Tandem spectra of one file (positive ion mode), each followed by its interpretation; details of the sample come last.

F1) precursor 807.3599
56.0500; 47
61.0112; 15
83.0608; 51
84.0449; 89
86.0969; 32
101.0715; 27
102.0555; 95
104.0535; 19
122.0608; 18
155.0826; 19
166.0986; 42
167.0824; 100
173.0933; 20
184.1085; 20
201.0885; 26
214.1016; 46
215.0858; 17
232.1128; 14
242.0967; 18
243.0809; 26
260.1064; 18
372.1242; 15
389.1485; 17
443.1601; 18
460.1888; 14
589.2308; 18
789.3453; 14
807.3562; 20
C32H55N8O14S+; most likely C32H54N8O14S as [M+H]+. No structure assigned. Observed at 226 s.
Peak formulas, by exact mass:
56.0500: C3H6N+
61.0112: C2H5S+
83.0608: C4H7N2+
84.0449: C4H6NO+
86.0969: C5H12N+
101.0715: C4H9N2O+
102.0555: C4H8NO2+
104.0535: C4H10NS+
122.0608: C7H8NO+
155.0826: C7H11N2O2+
166.0986: C8H12N3O+
173.0933: C7H13N2O3+
184.1085: C8H14N3O2+
214.1016: C9H16N3OS+
260.1064: C10H18N3O3S+
789.3453: C32H53N8O13S+ loss of H2O
807.3562: C32H55N8O14S+ (precursor)

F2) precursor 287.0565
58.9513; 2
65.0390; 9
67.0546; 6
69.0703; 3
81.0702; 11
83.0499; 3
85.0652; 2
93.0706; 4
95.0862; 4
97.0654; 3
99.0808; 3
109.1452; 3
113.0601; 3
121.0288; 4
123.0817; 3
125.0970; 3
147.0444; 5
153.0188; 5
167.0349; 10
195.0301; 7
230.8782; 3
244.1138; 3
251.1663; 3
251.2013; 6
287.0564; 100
Best ion formula, uncertain: C15H11O6+. Observed at 323 s.

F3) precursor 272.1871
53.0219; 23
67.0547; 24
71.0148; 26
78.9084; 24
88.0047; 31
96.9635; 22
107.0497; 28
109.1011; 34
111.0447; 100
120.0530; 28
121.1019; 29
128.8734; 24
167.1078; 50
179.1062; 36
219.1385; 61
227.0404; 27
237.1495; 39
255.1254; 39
Best ion formula, uncertain: C14H26NO4+. Observed at 312 s.
Peak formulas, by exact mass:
67.0547: C5H7+
107.0497: C7H7O+
109.1011: C8H13+
111.0447: C6H7O2+
121.1019: C9H13+
167.1078: C10H15O2+
219.1385: C14H19O2+ loss of 2 H2O + NH3
237.1495: C14H21O3+ loss of H2O + NH3

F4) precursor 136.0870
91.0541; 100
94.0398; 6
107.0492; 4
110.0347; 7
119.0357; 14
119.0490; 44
Ion formula C7H10N3+; adduct and structure open. A better scan would help confirm this. Observed at 63 s.

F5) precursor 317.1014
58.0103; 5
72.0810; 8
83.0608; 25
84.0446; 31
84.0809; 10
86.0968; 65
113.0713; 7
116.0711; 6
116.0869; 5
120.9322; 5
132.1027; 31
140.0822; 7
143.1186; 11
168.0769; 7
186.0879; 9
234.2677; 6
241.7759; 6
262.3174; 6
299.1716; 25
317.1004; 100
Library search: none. No confident formula. Small ions: 168.0769 C7H10N3O2+, 143.1186 C7H15N2O+, 140.0822 C6H10N3O+, 132.1027 C6H14NO2+, 116.0711 C5H10NO2+, 113.0713 C5H9N2O+, 86.0968 C5H12N+, 84.0809 C5H10N+, 84.0446 C4H6NO+, 83.0608 C4H7N2+, 72.0810 C4H10N+. Observed at 194 s.

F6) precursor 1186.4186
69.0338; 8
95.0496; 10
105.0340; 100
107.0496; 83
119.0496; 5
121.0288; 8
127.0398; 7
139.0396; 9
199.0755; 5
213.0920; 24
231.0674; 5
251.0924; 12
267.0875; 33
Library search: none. No confident formula. Small ions: 139.0396 C7H7O3+, 127.0398 C6H7O3+, 107.0496 C7H7O+, 95.0496 C6H7O+, 69.0338 C4H5O+. Observed at 447 s.

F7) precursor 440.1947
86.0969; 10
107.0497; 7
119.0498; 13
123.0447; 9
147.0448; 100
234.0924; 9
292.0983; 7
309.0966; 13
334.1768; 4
Best ion formula, uncertain: C21H30NO9+. Observed at 270 s.
Peak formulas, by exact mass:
107.0497: C7H7O+
119.0498: C8H7O+
123.0447: C7H7O2+
147.0448: C9H7O2+
234.0924: C16H12NO+
292.0983: C18H14NO3+
309.0966: C15H17O7+

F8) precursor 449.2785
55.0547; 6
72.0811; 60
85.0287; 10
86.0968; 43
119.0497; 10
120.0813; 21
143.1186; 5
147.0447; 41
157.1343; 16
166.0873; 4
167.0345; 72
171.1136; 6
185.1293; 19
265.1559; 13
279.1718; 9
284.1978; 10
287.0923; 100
C23H37N4O5+; most likely C23H36N4O5 as [M+H]+. No structure assigned. A better scan would help confirm this. Observed at 275 s.
Peak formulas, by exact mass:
55.0547: C4H7+
72.0811: C4H10N+
85.0287: C4H5O2+
86.0968: C5H12N+
119.0497: C8H7O+
120.0813: C8H10N+
143.1186: C7H15N2O+
147.0447: C9H7O2+
157.1343: C8H17N2O+
166.0873: C9H12NO2+
167.0345: C8H7O4+
171.1136: C8H15N2O2+
185.1293: C9H17N2O2+
265.1559: C14H21N2O3+
279.1718: C15H23N2O3+
284.1978: C14H26N3O3+

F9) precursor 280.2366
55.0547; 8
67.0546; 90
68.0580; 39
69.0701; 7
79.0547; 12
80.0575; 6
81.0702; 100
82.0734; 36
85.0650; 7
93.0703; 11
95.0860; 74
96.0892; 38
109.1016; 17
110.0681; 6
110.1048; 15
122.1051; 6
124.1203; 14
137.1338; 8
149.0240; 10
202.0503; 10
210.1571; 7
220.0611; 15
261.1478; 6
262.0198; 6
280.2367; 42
Ion formula C18H31O2+; adduct and structure open. Class: Fatty Acyls. What was isolated is the M+1 isotope of that ion. Observed at 445 s.

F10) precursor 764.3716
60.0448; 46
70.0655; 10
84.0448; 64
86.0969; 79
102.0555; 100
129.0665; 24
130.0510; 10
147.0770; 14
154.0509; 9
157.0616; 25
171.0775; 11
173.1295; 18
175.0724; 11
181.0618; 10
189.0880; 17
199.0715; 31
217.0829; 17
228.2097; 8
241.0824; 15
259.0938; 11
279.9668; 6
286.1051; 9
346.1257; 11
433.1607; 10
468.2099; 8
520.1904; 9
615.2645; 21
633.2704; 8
C31H54N7O15+; most likely C31H53N7O15 as [M+H]+. No structure assigned. Observed at 244 s.
Peak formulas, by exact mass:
60.0448: C2H6NO+
70.0655: C4H8N+
84.0448: C4H6NO+
86.0969: C5H12N+
102.0555: C4H8NO2+
129.0665: C5H9N2O2+
130.0510: C5H8NO3+
147.0770: C5H11N2O3+
154.0509: C7H8NO3+
157.0616: C6H9N2O3+
171.0775: C7H11N2O3+
173.1295: C8H17N2O2+
181.0618: C8H9N2O3+
189.0880: C7H13N2O4+
199.0715: C8H11N2O4+
241.0824: C10H13N2O5+
433.1607: C18H27NO11+•
520.1904: C19H30N5O12+

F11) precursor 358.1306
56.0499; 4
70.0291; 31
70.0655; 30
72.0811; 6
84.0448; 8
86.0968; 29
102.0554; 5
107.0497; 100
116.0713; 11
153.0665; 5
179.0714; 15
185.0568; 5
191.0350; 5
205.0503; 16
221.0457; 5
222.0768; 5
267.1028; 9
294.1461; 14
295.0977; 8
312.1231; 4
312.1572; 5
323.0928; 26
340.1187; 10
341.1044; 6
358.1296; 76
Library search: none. Candidate ion formulas, none certain: C19H20NO6+ 0.84; C14H25NNaO6S+ 0.11. If C19H20NO6+: fragments: 341.1044 C19H17O6+, 340.1187 C19H18NO5+, 323.0928 C19H15O5+, 312.1231 C18H18NO4+, 295.0977 C18H15O4+, 267.1028 C17H15O3+, 222.0768 C11H12NO4+, 221.0457 C11H9O5+, 205.0503 C11H9O4+, 191.0350 C10H7O4+, 179.0714 C10H11O3+, 116.0713 C5H10NO2+, 107.0497 C7H7O+, 102.0554 C4H8NO2+, 86.0968 C5H12N+, 84.0448 C4H6NO+, 72.0811 C4H10N+, 70.0655 C4H8N+, 70.0291 C3H4NO+, 56.0499 C3H6N+. Mass differences fit H2O to 340.1187, H2O + NH3 to 323.0928. Observed at 214 s.

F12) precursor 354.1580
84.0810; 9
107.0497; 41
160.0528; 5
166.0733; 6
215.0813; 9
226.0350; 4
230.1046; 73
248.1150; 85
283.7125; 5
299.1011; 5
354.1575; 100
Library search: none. No confident formula. Small ions: 107.0497 C7H7O+, 84.0810 C5H10N+. Observed at 230 s.

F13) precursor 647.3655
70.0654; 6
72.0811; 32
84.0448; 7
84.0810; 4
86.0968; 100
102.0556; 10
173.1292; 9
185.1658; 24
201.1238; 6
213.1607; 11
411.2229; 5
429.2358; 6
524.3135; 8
C28H51N6O11+; most likely C28H50N6O11 as [M+H]+. No structure assigned. Observed at 225 s.
Peak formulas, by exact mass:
70.0654: C4H8N+
72.0811: C4H10N+
84.0448: C4H6NO+
84.0810: C5H10N+
86.0968: C5H12N+
102.0556: C4H8NO2+
173.1292: C8H17N2O2+
185.1658: C10H21N2O+
201.1238: C9H17N2O3+
213.1607: C11H21N2O2+

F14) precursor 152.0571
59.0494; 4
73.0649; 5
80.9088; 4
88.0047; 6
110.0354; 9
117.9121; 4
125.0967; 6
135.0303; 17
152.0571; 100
Ion formula C5H6N5O+; adduct and structure open. Observed at 96 s.

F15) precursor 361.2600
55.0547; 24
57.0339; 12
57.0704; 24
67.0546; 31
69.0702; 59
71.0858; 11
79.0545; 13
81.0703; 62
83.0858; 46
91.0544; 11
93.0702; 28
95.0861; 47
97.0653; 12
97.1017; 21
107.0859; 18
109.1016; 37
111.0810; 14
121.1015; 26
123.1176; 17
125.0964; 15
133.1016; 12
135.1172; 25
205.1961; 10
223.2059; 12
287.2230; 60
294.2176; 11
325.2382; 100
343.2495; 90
Tentatively the lipid MG 16:1;O2 (C19H36O6, [M+H]+). Observed at 402 s.
Peak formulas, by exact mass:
55.0547: C4H7+
57.0339: C3H5O+
57.0704: C4H9+
67.0546: C5H7+
69.0702: C5H9+
71.0858: C5H11+
79.0545: C6H7+
81.0703: C6H9+
83.0858: C6H11+
91.0544: C7H7+
93.0702: C7H9+
95.0861: C7H11+
97.0653: C6H9O+
97.1017: C7H13+
107.0859: C8H11+
109.1016: C8H13+
111.0810: C7H11O+
121.1015: C9H13+
123.1176: C9H15+
125.0964: C8H13O+
133.1016: C10H13+
135.1172: C10H15+
223.2059: C15H27O+
287.2230: C16H31O4+ loss of C3H6O2
325.2382: C19H33O4+ loss of 2 H2O
343.2495: C19H35O5+ loss of H2O

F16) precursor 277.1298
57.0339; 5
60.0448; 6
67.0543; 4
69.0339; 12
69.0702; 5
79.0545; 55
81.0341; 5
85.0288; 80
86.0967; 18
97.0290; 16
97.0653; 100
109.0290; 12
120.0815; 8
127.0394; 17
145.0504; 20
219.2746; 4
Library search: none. No confident formula. Mass differences fit C6H12O6 to 97.0653. Small ions: 120.0815 C8H10N+, 97.0653 C6H9O+, 97.0290 C5H5O2+, 86.0967 C5H12N+, 85.0288 C4H5O2+, 79.0545 C6H7+, 69.0339 C4H5O+, 60.0448 C2H6NO+, 57.0339 C3H5O+. Observed at 183 s.

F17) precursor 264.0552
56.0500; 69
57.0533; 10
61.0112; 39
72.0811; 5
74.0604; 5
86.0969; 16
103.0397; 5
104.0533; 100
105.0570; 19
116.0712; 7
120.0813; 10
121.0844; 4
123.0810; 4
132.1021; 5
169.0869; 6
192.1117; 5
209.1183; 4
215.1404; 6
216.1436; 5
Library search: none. Candidate ion formulas, none certain: C9H14NO6S+ 0.75. Top candidate: [M+H]+ of C9H13NO6S. If C9H14NO6S+: peaks explained: 169.0869 C9H13O3+, 132.1021 C6H14NO2+, 123.0810 C8H11O+, 120.0813 C8H10N+, 116.0712 C5H10NO2+, 104.0533 C4H10NS+, 103.0397 C4H7O3+, 86.0969 C5H12N+, 74.0604 C3H8NO+, 72.0811 C4H10N+, 61.0112 C2H5S+, 56.0500 C3H6N+. Observed at 219 s.

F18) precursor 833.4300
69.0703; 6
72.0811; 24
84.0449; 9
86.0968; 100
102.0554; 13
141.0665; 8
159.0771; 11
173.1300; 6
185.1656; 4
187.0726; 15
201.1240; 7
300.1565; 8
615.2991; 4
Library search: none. No confident formula. Small ions: 159.0771 C6H11N2O3+, 141.0665 C6H9N2O2+, 102.0554 C4H8NO2+, 86.0968 C5H12N+, 84.0449 C4H6NO+, 72.0811 C4H10N+, 69.0703 C5H9+. Observed at 240 s.

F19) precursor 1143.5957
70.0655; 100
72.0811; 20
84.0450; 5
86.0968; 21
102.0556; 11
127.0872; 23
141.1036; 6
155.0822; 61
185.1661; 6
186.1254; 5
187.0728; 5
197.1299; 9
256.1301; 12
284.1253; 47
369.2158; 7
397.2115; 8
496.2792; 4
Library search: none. No confident formula. Small ions: 155.0822 C7H11N2O2+, 141.1036 C7H13N2O+, 127.0872 C6H11N2O+, 102.0556 C4H8NO2+, 86.0968 C5H12N+, 72.0811 C4H10N+, 70.0655 C4H8N+. Observed at 264 s.

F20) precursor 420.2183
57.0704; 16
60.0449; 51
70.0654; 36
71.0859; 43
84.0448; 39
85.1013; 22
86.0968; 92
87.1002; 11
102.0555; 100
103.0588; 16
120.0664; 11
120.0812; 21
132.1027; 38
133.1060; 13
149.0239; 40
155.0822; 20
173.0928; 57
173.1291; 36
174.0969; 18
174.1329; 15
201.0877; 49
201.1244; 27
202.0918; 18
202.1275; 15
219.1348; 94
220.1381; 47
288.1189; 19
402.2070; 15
Best ion formula, uncertain: C17H31N4O8+. What was isolated is the M+1 isotope of that ion. Observed at 198 s.

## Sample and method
Source: Mus musculus
Instrument: Q Exactive
Study: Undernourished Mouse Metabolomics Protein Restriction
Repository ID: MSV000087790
